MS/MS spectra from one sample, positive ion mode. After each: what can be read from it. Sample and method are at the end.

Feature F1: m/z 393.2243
357.202 (43, C17H29N2O6+ (2 H2O lost)), 309.181 (135, C16H25N2O4+ (CH8O4 lost)), 299.103 (183), 273.181 (999, C13H25N2O4+), 256.906 (70), 231.170 (195, C11H23N2O3+), 227.176 (127, C12H23N2O2+), 218.118 (73), 164.108 (51, C10H14NO+), 150.027 (42), 132.103 (52, C6H14NO2+), 129.103 (44, C6H13N2O+), 128.107 (941, C7H14NO+), 120.081 (79, C8H10N+), 114.092 (590, C6H12NO+), 86.097 (510, C5H12N+), 85.029 (50, C4H5O2+), 84.081 (56, C5H10N+)
Likely formula C17H32N2O8 ([M+H]+, ion C17H33N2O8+). (p = 0.85). Elutes at 4.0 min.

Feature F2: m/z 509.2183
429.262 (114, C24H38NaO5+ (SO3 lost)), 411.251 (999, C24H36NaO4+ (H2O4S lost)), 213.124 (231), 116.071 (36)
Best ion formula, uncertain: C24H38NaO8S+. (p = 0.72). Elutes at 6.2 min.
Candidates for C24H38O8S [M+Na]+, with the chance of each: CC(CCC(=O)O)C1CCC2C3C(O)CC4CC(OS(=O)(=O)O)CCC4(C)C3CC(=O)C12C (in silico) 0.06 | CC(CCC(=O)O)C1CCC2C3C(OS(=O)(=O)O)CC4CC(=O)CCC4(C)C3CC(O)C12C 0.04 | none of these 0.90

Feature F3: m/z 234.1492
234.149 (999, precursor), 216.139 (214, C14H18NO+ (H2O lost)), 210.950 (80), 192.138 (217, C12H18NO+ (C2H2O lost)), 188.108 (51, C12H14NO+ (C2H6O lost)), 186.113 (48), 176.108 (214, C11H14NO+ (C3H6O lost)), 150.059 (209), 148.076 (189, C9H10NO+ (C5H10O lost)), 133.032 (70), 104.053 (175), 95.943 (22), 84.960 (50)
Ion formula C14H20NO2+; adduct and structure open. This scan alone may not settle the call. (p = 0.95). Elutes at 4.8 min.

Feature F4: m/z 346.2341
328.224 (25), 310.856 (25), 233.150 (285, C10H21N2O4+), 215.139 (433, C10H19N2O3+), 201.124 (22), 197.129 (49, C10H17N2O2+), 187.144 (999, C9H19N2O2+), 169.134 (33), 152.108 (27), 143.118 (43, C7H15N2O+), 142.123 (210, C8H16NO+), 132.102 (107, C6H14NO2+), 125.108 (33), 116.071 (31), 101.071 (71, C4H9N2O+), 90.977 (34), 86.097 (752, C5H12N+), 84.045 (32)
[M+H]+ of C16H31N3O5; a weak lead is Thr-Leu-Ile, CCC(C)C(NC(=O)C(CC(C)C)NC(=O)C(N)C(C)O)C(=O)O or something close to it. Class: Polypeptides. (p = 0.52). Elutes at 4.0 min.
Candidates for C16H31N3O5 [M+H]+, with the chance of each: Thr-Ile-Ile, CCC(C)C(NC(=O)C(NC(=O)C(N)C(C)O)C(C)CC)C(=O)O 0.13 | Thr-Ile-Leu, CCC(C)C(NC(=O)C(N)C(C)O)C(=O)NC(CC(C)C)C(=O)O 0.07 | Thr-Leu-Ile, CCC(C)C(NC(=O)C(CC(C)C)NC(=O)C(N)C(C)O)C(=O)O 0.05 | none of these 0.75

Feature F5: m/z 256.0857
256.085 (195, precursor), 250.939 (25), 238.075 (146, C8H16NO5S+ (H2O lost)), 232.928 (48), 228.135 (20), 220.064 (166, C8H14NO4S+ (2 H2O lost)), 192.069 (26), 158.928 (27), 133.032 (103, C5H9O2S+), 126.022 (999, C2H8NO3S+), 108.012 (54, C2H6NO2S+), 103.076 (32), 95.050 (63, C6H7O+), 85.065 (31), 84.960 (20)
Likely CC(C)(CO)C(O)C(=O)NCCS(=O)(=O)O (C8H17NO6S, [M+H]+). (p = 0.73). Elutes at 0.6 min.
Candidates for C8H17NO6S [M+H]+, with the chance of each: CC(C)(CO)C(O)C(=O)NCCS(=O)(=O)O 0.73 | none of these 0.27

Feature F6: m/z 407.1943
407.195 (999, precursor), 325.152 (167, C17H22N2NaO3+ (C5H6O lost)), 325.114 (7), 310.835 (11), 281.162 (19, C16H22N2NaO+), 245.063 (8), 214.002 (7), 202.084 (295, C10H13NNaO2+), 184.074 (11), 160.128 (7), 146.058 (34, C7H9NNaO+), 113.119 (7), 86.097 (12)
Likely formula C22H28N2O4 ([M+Na]+, ion C22H28N2NaO4+). Another ion of the same compound would help confirm this. (p = 0.84). Elutes at 4.8 min.

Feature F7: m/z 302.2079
189.123 (81, C8H17N2O3+), 171.113 (229, C8H15N2O2+), 143.118 (887, C7H15N2O+), 132.102 (187, C6H14NO2+), 120.081 (30), 116.071 (23), 86.097 (999, C5H12N+), 75.056 (54, C2H7N2O+)
[M+H]+ of C14H27N3O4; a weak lead is Gly-Leu-Ile, CCC(C)C(NC(=O)C(CC(C)C)NC(=O)CN)C(=O)O or something close to it. (p = 0.50). Elutes at 3.9 min.
Candidates for C14H27N3O4 [M+H]+, with the chance of each: Gly-Ile-Ile, CCC(C)C(NC(=O)C(NC(=O)CN)C(C)CC)C(=O)O 0.17 | Gly-Leu-Ile, CCC(C)C(NC(=O)C(CC(C)C)NC(=O)CN)C(=O)O 0.05 | Gly-Ile-Leu, CCC(C)C(NC(=O)CN)C(=O)NC(CC(C)C)C(=O)O 0.04 | none of these 0.74

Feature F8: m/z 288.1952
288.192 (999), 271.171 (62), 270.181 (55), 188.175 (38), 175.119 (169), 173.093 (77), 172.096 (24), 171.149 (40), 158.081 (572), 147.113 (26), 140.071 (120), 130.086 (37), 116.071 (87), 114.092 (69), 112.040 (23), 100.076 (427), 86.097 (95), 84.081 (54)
Low-mass fragments fit 140.071 C7H10NO2+, 116.071 C5H10NO2+, 114.092 C6H12NO+, 100.076 C5H10NO+, 86.097 C5H12N+, 84.081 C5H10N+. Often a marker: 86.097 (leucine or isoleucine immonium); isomers are possible. Elutes at 0.7 min.

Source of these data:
Sample origin: Mus musculus
Acquired on: Q Exactive
Preparation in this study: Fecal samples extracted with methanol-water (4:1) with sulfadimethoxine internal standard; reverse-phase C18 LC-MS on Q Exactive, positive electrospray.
Extract: methanol-water (4:1)
Health: healthy
Method: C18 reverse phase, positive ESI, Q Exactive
Material: feces
Data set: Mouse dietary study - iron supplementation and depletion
